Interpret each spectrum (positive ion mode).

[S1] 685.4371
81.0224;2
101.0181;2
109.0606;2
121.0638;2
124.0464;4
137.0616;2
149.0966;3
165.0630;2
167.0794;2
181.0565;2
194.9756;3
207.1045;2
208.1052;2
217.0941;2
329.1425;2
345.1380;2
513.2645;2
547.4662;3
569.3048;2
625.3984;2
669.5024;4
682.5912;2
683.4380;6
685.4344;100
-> The ion is C42H63NaO4P+. Another ion of the same compound would help confirm this. Observed at 414 s.

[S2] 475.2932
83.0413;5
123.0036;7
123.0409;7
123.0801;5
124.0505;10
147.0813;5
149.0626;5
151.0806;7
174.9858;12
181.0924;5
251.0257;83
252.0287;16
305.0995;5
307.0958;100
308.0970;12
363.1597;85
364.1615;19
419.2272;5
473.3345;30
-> Low-mass fragments fit 124.0505 C5H6N3O+, 123.0801 C8H11O+. Observed at 415 s.

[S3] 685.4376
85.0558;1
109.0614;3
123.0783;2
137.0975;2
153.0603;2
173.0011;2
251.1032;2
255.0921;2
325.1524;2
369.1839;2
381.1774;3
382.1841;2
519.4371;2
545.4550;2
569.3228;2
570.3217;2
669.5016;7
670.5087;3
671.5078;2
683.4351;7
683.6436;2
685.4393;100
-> The ion is C42H63NaO4P+. Another ion of the same compound would help confirm this. Observed at 416 s.

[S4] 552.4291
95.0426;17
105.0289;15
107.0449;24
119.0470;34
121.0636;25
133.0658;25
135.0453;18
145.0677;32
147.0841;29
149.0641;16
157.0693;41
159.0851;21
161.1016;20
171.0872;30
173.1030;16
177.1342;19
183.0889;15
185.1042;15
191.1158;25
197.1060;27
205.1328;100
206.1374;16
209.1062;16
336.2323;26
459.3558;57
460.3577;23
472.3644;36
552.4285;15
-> Low-mass fragments fit 173.1030 C6H13N4O2+, 171.0872 C6H11N4O2+. Observed at 419 s.

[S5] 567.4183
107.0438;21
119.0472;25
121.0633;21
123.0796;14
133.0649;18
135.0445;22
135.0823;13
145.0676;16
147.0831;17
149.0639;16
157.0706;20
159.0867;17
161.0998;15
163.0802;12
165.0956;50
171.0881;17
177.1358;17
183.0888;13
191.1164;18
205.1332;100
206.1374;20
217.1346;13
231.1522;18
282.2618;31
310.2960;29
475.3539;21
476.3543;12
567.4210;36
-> Neutral losses: C3H9NO2 to 476.3543. Low-mass fragments fit 171.0881 C6H11N4O2+. Observed at 422 s.

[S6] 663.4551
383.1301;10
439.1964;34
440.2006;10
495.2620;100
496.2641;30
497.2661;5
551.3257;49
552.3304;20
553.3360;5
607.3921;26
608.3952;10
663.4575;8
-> The ion is C42H64O4P+. This scan alone may not settle the call. Observed at 431 s.

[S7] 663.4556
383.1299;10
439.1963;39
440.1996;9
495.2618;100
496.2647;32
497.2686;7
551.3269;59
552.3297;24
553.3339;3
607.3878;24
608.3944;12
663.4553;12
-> The ion is C42H64O4P+. This scan alone may not settle the call. Observed at 433 s.

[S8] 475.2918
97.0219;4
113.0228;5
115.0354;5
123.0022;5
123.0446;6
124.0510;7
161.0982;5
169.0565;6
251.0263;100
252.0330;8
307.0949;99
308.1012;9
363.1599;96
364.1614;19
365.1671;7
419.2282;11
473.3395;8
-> Neutral losses: C4H8 to 419.2282. Low-mass fragments fit 124.0510 C5H6N3O+, 123.0446 C7H7O2+, 113.0228 C5H5O3+. Observed at 434 s.

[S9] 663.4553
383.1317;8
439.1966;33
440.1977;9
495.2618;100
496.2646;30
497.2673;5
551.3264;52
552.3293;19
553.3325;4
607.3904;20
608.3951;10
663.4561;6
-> The ion is C42H64O4P+. This scan alone may not settle the call. Observed at 434 s.

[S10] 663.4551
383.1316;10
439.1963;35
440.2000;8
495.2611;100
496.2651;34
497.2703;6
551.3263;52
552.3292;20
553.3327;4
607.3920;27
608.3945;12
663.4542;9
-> The ion is C42H64O4P+. This scan alone may not settle the call. Observed at 437 s.

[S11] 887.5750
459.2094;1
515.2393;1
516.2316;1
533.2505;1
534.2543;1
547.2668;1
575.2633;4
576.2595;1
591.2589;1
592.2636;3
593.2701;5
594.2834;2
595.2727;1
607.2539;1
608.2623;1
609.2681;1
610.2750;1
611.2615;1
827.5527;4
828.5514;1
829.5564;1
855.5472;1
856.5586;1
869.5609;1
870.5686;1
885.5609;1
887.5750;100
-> Neutral losses: H2O to 869.5609, CH4O to 855.5472, C2H4O2 to 827.5527. Observed at 441 s.

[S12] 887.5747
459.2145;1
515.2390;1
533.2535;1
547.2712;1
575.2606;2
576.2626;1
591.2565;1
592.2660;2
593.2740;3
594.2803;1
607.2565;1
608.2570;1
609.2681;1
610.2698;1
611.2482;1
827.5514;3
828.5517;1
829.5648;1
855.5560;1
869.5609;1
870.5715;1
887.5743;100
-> Neutral losses: H2O to 869.5609, C2H4O2 to 827.5514. Observed at 442 s.

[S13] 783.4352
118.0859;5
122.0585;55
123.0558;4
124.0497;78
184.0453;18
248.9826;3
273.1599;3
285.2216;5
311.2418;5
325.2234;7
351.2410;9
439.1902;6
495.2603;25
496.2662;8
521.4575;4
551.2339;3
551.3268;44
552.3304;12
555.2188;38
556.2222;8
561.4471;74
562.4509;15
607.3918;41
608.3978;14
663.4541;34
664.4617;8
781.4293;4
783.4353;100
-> Low-mass fragments fit 123.0558 C6H7N2O+, 118.0859 C5H12NO2+. Observed at 465 s.

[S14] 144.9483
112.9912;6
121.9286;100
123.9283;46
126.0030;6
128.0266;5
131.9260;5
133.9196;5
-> Reads as inorganic or metal-containing ion. Observed at 467 s.

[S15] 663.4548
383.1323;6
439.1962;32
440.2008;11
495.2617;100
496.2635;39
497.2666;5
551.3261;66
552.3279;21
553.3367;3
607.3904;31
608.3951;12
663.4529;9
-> The ion is C42H64O4P+. This scan alone may not settle the call. Observed at 469 s.

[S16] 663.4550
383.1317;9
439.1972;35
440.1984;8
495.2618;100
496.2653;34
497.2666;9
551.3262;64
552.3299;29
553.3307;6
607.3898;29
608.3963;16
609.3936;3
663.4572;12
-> The ion is C42H64O4P+. This scan alone may not settle the call. Observed at 471 s.

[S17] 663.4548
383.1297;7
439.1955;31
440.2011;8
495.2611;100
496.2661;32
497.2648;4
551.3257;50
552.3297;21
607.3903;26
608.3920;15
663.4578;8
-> The ion is C42H64O4P+. This scan alone may not settle the call. Observed at 472 s.

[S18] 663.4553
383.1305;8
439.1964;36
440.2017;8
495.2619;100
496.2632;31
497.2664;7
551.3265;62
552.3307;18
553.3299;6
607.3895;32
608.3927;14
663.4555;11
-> The ion is C42H64O4P+. This scan alone may not settle the call. Observed at 474 s.

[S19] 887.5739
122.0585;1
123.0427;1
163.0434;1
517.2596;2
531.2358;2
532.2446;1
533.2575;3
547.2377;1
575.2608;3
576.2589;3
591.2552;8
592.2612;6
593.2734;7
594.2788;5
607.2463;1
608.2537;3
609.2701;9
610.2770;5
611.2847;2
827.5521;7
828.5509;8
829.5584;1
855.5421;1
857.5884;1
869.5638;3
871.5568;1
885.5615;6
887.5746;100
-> Neutral losses: H2O to 869.5638, C2H4O2 to 827.5521. Observed at 476 s.

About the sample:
Sample origin: Pseudo-nitzschia multistriata
MS platform: impact HD
Study design: and exo-metabolomes of different Pseudo-nitzschia multistriata diatom strains were profiled by LC-MS/MS. Cell pellets (endometabolome) and culture medium extracts (exometabolome) from many strains were analysed, together with medium blanks and QC runs.
Material: cells (endometabolome)
Title: Pseudo-nitzschia multistriata
MassIVE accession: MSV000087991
